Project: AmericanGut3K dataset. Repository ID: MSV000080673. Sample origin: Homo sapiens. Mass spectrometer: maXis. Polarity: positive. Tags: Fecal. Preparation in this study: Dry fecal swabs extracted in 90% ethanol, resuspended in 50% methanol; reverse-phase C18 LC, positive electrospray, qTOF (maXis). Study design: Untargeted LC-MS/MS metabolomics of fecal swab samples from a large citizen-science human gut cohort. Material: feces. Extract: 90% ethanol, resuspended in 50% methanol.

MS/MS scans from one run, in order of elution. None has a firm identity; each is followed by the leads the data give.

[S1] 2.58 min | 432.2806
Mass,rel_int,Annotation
89.060,228,C4H9O2+ (piece *CCOCCO)
133.086,279,
177.112,160,
221.138,62,C10H21O5+ (piece *CCOCCOCCOCCOCCO)
265.164,23,
327.201,25,
371.227,31,
415.254,999,C18H39O10+ loss of NH3
416.257,171,
417.258,31,
432.280,386,C18H42NO10+ precursor
Assignment: Likely Nonaethylene glycol, OCCOCCOCCOCCOCCOCCOCCOCCOCCO (C18H38O10, [M+NH4]+).
Possible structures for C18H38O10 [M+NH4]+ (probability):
- Nonaethylene glycol, OCCOCCOCCOCCOCCOCCOCCOCCOCCO, p=0.87
- not listed, p=0.13

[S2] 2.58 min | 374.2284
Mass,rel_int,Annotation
86.096,899,C5H12N+
102.057,116,
120.080,154,C8H10N+
129.075,108,
132.101,999,C6H14NO2+
145.069,130,
147.043,108,C7H5N3O+•
147.114,149,C6H15N2O2+
149.023,122,C8H5O3+
159.097,130,
184.113,132,
197.129,540,C10H17N2O2+
215.140,920,C10H19N2O3+
216.136,175,
221.759,103,
225.123,427,C11H17N2O3+
243.135,378,
244.135,154,
246.184,111,
283.056,113,
287.115,113,
348.009,116,
355.238,154,
356.220,346,
357.196,111,
364.222,103,
372.181,132,
374.232,324,C17H32N3O6+ precursor
Assignment: C17H32N3O6+; most likely C17H31N3O6 as [M+H]+. No structure assigned.
Possible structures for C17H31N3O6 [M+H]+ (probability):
- Ile-Glu-Ile, CCC(C)C(N)C(=O)NC(CCC(=O)O)C(=O)NC(C(=O)O)C(C)CC, p=0.07
- Leu-Glu-Leu, CC(C)CC(N)C(=O)NC(CCC(=O)O)C(=O)NC(CC(C)C)C(=O)O, p=0.07
- Glu-Ile-Leu, CCC(C)C(NC(=O)C(N)CCC(=O)O)C(=O)NC(CC(C)C)C(=O)O, p=0.06
- Glu-Leu-Ile, CCC(C)C(NC(=O)C(CC(C)C)NC(=O)C(N)CCC(=O)O)C(=O)O, p=0.05
- not listed, p=0.75

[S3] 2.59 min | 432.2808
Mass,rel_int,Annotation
89.060,252,C4H9O2+ (piece *CCOCCO)
133.086,309,
134.089,22,
177.112,176,
221.139,70,C10H21O5+ (piece *CCOCCOCCOCCOCCO)
265.164,33,
327.200,23,
371.228,35,
415.254,999,C18H39O10+ loss of NH3
416.256,170,
417.259,33,
432.280,414,C18H42NO10+ precursor
Assignment: Likely Nonaethylene glycol, OCCOCCOCCOCCOCCOCCOCCOCCOCCO (C18H38O10, [M+NH4]+).
Possible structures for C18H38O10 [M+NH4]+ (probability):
- Nonaethylene glycol, OCCOCCOCCOCCOCCOCCOCCOCCOCCO, p=0.87
- not listed, p=0.13

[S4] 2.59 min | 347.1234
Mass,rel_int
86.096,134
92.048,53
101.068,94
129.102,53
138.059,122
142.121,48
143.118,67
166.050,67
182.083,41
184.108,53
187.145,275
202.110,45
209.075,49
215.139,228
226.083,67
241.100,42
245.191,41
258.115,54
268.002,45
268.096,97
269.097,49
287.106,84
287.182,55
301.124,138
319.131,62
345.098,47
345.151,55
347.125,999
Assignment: Ion formula probably C17H19N2O6+. A better scan would help confirm this.

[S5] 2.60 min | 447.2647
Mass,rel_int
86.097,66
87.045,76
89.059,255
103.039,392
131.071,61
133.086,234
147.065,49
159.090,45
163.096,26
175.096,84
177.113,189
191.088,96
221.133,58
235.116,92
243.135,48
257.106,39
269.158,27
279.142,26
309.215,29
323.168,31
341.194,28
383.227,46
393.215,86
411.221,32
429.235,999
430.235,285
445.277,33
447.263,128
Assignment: Low-mass fragments fit 103.039 C4H7O3+, 89.059 C4H9O2+, 86.097 C5H12N+. Possible markers: 89.059 (polyethylene glycol unit).

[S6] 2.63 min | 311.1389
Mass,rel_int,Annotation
84.081,110,C5H10N+
86.095,59,
107.050,226,C7H7O+
130.065,801,C9H8N+
136.073,114,
142.070,51,
146.061,128,
158.064,80,
163.075,94,C10H11O2+
182.059,62,C12H8NO+
188.073,509,
189.073,129,
200.073,169,
205.095,193,
207.106,96,
217.087,76,
222.090,69,C15H12NO+ loss of C3H7NO2
234.091,548,C16H12NO+ loss of C2H7NO2
235.095,111,
237.106,102,
248.106,107,C17H14NO+ loss of CH5NO2
262.137,58,
294.113,999,C18H16NO3+ loss of NH3
295.113,150,
299.113,62,
302.151,59,
309.149,74,
311.138,146,C18H19N2O3+ precursor
Assignment: C18H19N2O3+; most likely C18H18N2O3 as [M+H]+. No structure assigned. A better scan would help confirm this.

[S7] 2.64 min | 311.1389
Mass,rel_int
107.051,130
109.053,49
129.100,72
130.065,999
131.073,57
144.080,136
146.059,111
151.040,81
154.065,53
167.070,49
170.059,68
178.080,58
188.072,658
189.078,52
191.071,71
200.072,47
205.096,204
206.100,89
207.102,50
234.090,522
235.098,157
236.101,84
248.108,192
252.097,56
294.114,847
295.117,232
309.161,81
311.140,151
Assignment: Ion formula C18H19N2O3+; adduct and structure open. A better scan would help confirm this.

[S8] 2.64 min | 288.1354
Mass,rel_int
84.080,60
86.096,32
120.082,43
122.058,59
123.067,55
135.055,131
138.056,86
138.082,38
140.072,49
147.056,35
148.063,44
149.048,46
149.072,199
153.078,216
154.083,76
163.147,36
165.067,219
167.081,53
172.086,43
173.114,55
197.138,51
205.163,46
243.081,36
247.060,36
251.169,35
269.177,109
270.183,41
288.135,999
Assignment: Low-mass fragments fit 172.086 C10H10N3+, 84.080 C5H10N+. Possible markers: 84.080 (lysine or pipecolate immonium).

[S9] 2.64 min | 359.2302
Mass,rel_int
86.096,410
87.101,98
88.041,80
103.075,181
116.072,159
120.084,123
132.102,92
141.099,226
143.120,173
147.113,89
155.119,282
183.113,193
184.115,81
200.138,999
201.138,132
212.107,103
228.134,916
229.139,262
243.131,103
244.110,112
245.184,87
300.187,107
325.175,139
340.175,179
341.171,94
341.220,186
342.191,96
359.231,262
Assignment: Ion formula probably C16H31N4O5+. A better scan would help confirm this.

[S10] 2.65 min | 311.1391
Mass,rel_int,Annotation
86.098,46,
107.049,349,C7H7O+
127.092,35,
129.102,43,C6H13N2O+
130.066,858,C9H8N+
131.071,120,
143.074,46,
144.082,109,
146.058,77,
156.082,41,
170.059,44,
188.071,486,C11H10NO2+
200.071,138,C12H10NO2+
205.097,351,C11H13N2O2+
206.098,113,
217.093,74,
220.094,43,
233.081,64,
234.090,368,C16H12NO+ loss of C2H7NO2
236.107,55,C16H14NO+ loss of C2H5NO2
248.105,94,
265.131,38,
294.112,999,C18H16NO3+ loss of NH3
295.117,197,
296.119,34,
309.160,34,
309.186,56,
311.138,337,C18H19N2O3+ precursor
Assignment: [M+H]+ of C18H18N2O3; a weak lead is O=C(O)C(Cc1c[nH]c2ccccc12)NCc1ccc(O)cc1 or something close to it.
Possible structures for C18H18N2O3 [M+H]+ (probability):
- O=C(O)C(Cc1c[nH]c2ccccc12)NCc1ccc(O)cc1, p=0.31
- not listed, p=0.69

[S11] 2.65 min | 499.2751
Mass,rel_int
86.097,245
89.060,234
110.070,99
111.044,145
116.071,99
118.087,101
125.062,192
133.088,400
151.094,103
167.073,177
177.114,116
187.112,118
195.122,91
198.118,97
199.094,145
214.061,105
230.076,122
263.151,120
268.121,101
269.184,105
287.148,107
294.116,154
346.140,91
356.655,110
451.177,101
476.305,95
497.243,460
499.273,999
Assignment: Low-mass fragments fit 118.087 C5H12NO2+, 89.060 C4H9O2+, 86.097 C5H12N+. Possible markers: 89.060 (polyethylene glycol unit), 86.097 (leucine or isoleucine immonium).

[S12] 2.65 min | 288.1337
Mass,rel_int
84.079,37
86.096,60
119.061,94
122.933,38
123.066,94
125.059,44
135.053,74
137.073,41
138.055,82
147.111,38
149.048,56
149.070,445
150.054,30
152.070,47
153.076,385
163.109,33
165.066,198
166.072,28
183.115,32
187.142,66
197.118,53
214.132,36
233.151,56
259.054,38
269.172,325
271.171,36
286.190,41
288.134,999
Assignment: Low-mass fragments fit 166.072 C6H8N5O+, 153.076 C5H13O5+, 152.070 C8H10NO2+, 138.055 C7H8NO2+, 119.061 C7H7N2+, 86.096 C5H12N+.

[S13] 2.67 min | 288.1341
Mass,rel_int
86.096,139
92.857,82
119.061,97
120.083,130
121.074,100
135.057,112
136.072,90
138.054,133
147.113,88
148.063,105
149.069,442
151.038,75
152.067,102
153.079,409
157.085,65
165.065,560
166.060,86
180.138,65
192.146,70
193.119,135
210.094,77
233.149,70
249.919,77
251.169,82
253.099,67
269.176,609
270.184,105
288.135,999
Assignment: Low-mass fragments fit 147.113 C6H15N2O2+, 86.096 C5H12N+. Possible markers: 86.096 (leucine or isoleucine immonium).

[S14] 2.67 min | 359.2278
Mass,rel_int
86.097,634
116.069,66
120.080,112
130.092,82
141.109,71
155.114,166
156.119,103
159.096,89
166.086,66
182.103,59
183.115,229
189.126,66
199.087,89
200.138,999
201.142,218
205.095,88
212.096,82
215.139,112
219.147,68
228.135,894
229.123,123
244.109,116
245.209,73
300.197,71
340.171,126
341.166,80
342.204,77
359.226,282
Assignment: Tentative formulas, best first: C16H31N4O5+ (48% of fragment height). Low-mass fragments fit 120.080 C8H10N+, 86.097 C5H12N+. Possible markers: 86.097 (leucine or isoleucine immonium).

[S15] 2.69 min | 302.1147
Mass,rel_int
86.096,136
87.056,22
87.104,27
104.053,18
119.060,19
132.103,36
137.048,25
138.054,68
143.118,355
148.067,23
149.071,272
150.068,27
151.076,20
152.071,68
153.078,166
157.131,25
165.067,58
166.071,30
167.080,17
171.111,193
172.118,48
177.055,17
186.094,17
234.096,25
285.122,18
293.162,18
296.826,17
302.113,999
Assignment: Ion formula probably C15H16N3O4+. A better scan would help confirm this.

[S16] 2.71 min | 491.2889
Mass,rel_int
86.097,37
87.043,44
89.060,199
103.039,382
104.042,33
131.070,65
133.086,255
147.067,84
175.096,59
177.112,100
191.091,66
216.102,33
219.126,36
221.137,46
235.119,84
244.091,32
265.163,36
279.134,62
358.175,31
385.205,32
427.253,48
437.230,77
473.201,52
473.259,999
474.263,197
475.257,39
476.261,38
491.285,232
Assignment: Low-mass fragments fit 103.039 C4H7O3+, 89.060 C4H9O2+. Possible markers: 89.060 (polyethylene glycol unit).

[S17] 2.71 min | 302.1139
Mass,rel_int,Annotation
84.082,77,C5H10N+
86.096,420,
119.060,107,C7H7N2+
121.072,58,
132.098,65,
138.053,169,
140.073,41,
143.118,383,
144.116,57,
148.063,146,C8H8N2O+•
149.071,770,C8H9N2O+
150.074,151,
152.070,67,C8H10NO2+
153.078,270,C8H11NO2+•
165.066,373,C8H9N2O2+
166.078,47,
171.114,253,
172.117,42,
189.126,45,
213.123,53,
222.068,42,
223.081,53,
255.182,44,
257.095,39,
257.144,40,
267.854,41,
300.126,42,
302.113,999,C15H16N3O4+ precursor
Assignment: C15H16N3O4+; most likely C15H15N3O4 as [M+H]+. No structure assigned.
Possible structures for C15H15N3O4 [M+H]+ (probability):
- Cc1ncc(CO)c(C=NNc2ccc(C(=O)O)cc2)c1O, p=0.53
- Cc1ncc(CO)c(C=NN=Cc2ccc(O)c(O)c2)c1O, p=0.08
- not listed, p=0.39

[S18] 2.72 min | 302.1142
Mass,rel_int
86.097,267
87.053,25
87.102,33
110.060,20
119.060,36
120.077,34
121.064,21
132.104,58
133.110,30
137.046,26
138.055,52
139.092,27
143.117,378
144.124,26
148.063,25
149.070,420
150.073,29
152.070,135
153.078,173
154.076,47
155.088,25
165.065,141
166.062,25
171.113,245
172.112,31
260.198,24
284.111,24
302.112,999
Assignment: Ion formula probably C15H16N3O4+. A better scan would help confirm this.

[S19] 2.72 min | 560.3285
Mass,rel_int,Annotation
87.044,124,C4H7O2+
89.060,92,C4H9O2+
99.043,97,
100.044,34,
111.047,102,
129.054,34,
133.087,169,
155.069,80,C8H11O3+
175.096,39,
177.113,95,
195.120,68,
199.098,75,
201.095,34,
201.126,56,C14H17O+
229.156,46,
231.097,31,
305.163,31,
310.214,35,
349.190,54,
433.437,30,
543.301,999,C24H47O13+ loss of NH3
544.307,188,
545.309,98,
557.217,30,
558.153,39,
558.323,45,
558.765,32,
560.329,826,
Assignment: Ion formula probably C24H50NO13+.
Possible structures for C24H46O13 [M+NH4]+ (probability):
- OCCOCCOCCOCCOCCOC1COC2C(OCCOCCOCCOCCO)COC12 (in silico), p=0.09
- OCCOCCOCCOCCOCCOC=COC=COCCOCCOCCOCCOCCO (in silico), p=0.04
- O=C(O)CCCCC(=O)OCCOCCOCCOCCOCCOCCOCCOCCOCCO, p=0.03
- not listed, p=0.84
